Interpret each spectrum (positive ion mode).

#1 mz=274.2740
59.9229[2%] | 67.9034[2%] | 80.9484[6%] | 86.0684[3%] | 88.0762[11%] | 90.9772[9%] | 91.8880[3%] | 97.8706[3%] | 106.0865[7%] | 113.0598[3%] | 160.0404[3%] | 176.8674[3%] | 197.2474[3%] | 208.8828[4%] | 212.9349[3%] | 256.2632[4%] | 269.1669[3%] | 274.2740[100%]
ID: Ion formula C16H36NO2+; adduct and structure open. Retention time: 4.6 min.

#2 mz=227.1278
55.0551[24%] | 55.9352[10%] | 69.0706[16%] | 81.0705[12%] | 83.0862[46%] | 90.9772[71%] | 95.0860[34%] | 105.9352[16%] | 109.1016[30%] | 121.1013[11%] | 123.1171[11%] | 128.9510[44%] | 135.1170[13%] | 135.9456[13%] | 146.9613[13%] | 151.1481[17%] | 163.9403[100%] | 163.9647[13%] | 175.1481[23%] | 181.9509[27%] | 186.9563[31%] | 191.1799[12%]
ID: C12H19O4+; most likely C12H18O4 as [M+H]+. No structure assigned. Much of the strong signal is not assigned to this ion. Retention time: 4.8 min.

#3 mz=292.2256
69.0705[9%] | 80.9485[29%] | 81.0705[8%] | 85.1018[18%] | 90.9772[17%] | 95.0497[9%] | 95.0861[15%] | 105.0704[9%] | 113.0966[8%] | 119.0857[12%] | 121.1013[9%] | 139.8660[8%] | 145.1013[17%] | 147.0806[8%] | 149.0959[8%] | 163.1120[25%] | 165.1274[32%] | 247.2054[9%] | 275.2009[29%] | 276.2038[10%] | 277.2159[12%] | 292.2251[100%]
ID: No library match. No confident formula. Precursor loses NH3 to 275.2009, CH3NO to 247.2054. Retention time: 4.7 min.

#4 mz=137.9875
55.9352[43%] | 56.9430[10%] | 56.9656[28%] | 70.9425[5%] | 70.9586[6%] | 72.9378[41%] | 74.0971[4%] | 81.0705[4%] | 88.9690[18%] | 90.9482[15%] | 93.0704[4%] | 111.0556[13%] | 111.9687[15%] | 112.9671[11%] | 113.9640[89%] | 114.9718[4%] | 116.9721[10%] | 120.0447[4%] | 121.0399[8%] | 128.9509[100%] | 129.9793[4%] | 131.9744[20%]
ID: Reads as inorganic or metal-containing ion. (p = 0.80). Retention time: 4.8 min.

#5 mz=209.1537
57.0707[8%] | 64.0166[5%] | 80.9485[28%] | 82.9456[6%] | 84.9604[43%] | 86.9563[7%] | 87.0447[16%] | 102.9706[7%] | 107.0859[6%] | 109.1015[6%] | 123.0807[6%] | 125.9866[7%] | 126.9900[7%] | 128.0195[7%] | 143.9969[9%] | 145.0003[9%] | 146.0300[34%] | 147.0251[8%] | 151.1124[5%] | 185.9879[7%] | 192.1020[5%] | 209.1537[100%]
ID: Best ion formula, uncertain: C13H21O2+. A better scan would help confirm this. Retention time: 4.9 min.

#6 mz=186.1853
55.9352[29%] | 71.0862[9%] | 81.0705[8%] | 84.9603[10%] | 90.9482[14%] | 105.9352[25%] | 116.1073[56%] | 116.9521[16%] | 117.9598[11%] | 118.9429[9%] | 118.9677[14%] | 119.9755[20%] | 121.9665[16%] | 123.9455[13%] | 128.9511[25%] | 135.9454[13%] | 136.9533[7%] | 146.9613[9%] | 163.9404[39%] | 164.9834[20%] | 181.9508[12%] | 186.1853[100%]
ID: Best ion formula, uncertain: C11H24NO+. Much of the strong signal is not assigned to this ion. Retention time: 4.9 min.

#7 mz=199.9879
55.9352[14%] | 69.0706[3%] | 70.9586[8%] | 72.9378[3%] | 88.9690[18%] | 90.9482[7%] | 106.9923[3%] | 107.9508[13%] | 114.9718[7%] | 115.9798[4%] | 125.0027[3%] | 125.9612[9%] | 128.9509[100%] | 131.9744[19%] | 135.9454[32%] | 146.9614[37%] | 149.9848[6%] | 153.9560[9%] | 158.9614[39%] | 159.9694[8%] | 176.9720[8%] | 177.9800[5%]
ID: Reads as inorganic or metal-containing ion. (p = 0.80). Retention time: 4.8 min.

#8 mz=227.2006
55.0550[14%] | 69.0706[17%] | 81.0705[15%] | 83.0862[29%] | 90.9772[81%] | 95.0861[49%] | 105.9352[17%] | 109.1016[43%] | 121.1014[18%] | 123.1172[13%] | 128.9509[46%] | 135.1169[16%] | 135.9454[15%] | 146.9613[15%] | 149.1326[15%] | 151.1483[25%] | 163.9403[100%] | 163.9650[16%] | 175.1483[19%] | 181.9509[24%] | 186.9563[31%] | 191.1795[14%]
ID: C14H27O2+; most likely C14H26O2 as [M+H]+. No structure assigned. Much of the strong signal is not assigned to this ion. Retention time: 4.8 min.

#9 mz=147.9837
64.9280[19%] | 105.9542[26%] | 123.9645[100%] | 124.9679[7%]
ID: Reads as inorganic or metal-containing ion. (p = 0.80). Retention time: 4.7 min.

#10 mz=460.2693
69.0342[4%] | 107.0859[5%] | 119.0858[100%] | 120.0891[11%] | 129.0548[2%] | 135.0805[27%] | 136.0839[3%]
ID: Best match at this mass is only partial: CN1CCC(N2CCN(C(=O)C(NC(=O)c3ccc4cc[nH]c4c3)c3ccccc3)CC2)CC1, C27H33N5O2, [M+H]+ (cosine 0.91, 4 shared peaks). No confident formula. Retention time: 4.8 min.

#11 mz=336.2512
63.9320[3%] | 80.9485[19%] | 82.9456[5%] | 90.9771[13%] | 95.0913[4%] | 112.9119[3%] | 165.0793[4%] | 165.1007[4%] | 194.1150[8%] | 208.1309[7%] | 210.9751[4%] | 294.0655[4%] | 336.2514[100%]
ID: Best ion formula, uncertain: C18H35NNaO3+. Retention time: 4.7 min.

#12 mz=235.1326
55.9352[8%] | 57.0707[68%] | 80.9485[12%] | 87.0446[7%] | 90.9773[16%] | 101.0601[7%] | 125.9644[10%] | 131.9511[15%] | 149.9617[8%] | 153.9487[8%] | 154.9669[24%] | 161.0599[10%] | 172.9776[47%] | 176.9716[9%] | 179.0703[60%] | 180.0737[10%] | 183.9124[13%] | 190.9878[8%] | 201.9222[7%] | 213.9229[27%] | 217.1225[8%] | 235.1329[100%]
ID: C14H19O3+; most likely C14H18O3 as [M+H]+. No structure assigned. Retention time: 4.7 min.

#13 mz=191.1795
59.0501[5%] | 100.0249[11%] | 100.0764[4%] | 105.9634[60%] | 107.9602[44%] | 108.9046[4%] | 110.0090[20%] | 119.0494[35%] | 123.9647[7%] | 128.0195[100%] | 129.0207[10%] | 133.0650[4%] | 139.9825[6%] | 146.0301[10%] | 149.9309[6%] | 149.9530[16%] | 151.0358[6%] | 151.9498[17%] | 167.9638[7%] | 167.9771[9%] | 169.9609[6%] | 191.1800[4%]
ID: Best ion formula, uncertain: C14H23+. A better scan would help confirm this. Much of the strong signal is not assigned to this ion. Retention time: 4.9 min.

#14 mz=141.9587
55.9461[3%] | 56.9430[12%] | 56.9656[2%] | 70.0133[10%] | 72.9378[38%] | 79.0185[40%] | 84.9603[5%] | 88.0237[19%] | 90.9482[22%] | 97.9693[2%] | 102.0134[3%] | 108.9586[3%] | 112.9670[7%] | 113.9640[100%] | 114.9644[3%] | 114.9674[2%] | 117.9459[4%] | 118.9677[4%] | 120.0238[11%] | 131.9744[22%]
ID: Reads as inorganic or metal-containing ion. (p = 0.80). Retention time: 4.8 min.

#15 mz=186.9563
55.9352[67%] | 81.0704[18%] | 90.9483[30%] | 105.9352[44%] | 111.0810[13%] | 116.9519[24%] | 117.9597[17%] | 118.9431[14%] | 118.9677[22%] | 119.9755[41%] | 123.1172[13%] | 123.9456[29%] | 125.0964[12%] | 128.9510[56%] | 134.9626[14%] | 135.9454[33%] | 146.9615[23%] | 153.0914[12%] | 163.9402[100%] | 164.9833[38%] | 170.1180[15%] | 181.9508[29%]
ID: Reads as inorganic or metal-containing ion. (p = 0.80). Retention time: 4.7 min.

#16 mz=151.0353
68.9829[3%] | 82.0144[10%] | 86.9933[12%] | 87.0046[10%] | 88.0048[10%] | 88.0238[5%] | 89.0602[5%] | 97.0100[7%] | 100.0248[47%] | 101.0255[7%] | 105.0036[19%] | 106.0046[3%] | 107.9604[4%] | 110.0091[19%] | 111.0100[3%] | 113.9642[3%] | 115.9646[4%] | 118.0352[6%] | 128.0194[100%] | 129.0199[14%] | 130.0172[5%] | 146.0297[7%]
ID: Reads as magnesium adduct ion (MgC5H7N2O2+). (p = 0.79). Retention time: 4.6 min.

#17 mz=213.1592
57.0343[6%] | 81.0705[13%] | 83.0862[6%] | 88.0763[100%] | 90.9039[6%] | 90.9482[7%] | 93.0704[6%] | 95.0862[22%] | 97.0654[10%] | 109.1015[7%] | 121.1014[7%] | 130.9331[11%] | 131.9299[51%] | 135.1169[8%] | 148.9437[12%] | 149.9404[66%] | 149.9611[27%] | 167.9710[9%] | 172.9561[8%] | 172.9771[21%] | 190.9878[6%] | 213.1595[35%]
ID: C11H21N2O2+; most likely C11H20N2O2 as [M+H]+. No structure assigned. Retention time: 4.8 min.

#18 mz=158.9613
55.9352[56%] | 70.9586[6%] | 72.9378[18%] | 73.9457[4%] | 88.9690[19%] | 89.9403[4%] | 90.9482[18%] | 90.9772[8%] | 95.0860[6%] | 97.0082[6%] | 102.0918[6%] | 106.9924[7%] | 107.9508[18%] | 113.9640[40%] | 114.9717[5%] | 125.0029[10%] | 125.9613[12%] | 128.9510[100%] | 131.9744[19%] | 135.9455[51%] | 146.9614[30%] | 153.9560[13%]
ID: Reads as inorganic or metal-containing ion. (p = 0.80). Retention time: 4.7 min.

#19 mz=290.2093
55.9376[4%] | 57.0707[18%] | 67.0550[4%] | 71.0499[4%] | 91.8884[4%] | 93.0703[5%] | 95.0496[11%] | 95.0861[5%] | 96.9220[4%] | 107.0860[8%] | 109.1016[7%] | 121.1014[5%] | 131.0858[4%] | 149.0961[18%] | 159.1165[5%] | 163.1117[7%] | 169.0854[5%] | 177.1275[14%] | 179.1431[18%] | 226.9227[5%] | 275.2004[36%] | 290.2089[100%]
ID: Ion formula C16H29NNaO2+; adduct and structure open. Another ion of the same compound would help confirm this. (p = 0.93). Retention time: 4.7 min.
Peak formulas, by exact mass: 57.0707 C4H9+; 67.0550 C5H7+; 71.0499 C4H7O+; 93.0703 C7H9+; 95.0496 C6H7O+; 95.0861 C7H11+; 107.0860 C8H11+; 109.1016 C8H13+; 121.1014 C9H13+; 131.0858 C10H11+; 149.0961 C10H13O+; 159.1165 C12H15+; 163.1117 C11H15O+; 177.1275 C12H17O+; 179.1431 C12H19O+; 290.2089 C16H29NNaO2+ precursor

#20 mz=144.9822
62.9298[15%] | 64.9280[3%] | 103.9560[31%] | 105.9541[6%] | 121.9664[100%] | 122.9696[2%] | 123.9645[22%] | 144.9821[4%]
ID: Reads as inorganic or metal-containing ion. (p = 0.80). Retention time: 4.6 min.

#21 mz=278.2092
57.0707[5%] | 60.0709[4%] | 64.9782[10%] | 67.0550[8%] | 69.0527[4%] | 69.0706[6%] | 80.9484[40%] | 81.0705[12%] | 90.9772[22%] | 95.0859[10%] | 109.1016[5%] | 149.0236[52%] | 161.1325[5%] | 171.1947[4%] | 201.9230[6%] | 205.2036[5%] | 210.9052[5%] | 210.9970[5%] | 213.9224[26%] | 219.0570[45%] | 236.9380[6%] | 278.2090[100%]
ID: Ion formula C15H29NNaO2+; adduct and structure open. Another ion of the same compound would help confirm this. Retention time: 4.8 min.

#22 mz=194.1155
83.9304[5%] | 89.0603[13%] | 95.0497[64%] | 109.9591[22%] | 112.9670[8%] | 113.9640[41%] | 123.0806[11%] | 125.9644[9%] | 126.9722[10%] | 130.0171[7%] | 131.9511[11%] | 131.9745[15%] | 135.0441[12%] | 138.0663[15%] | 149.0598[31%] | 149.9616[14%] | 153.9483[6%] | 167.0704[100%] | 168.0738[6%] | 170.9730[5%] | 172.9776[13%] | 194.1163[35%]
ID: Reads as inorganic or metal-containing ion. A better scan would help confirm this. (p = 0.78). Retention time: 4.9 min.

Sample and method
Mass spectrometer: Q Exactive
Study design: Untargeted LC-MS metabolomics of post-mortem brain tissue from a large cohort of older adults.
This injection: run type: blank
Data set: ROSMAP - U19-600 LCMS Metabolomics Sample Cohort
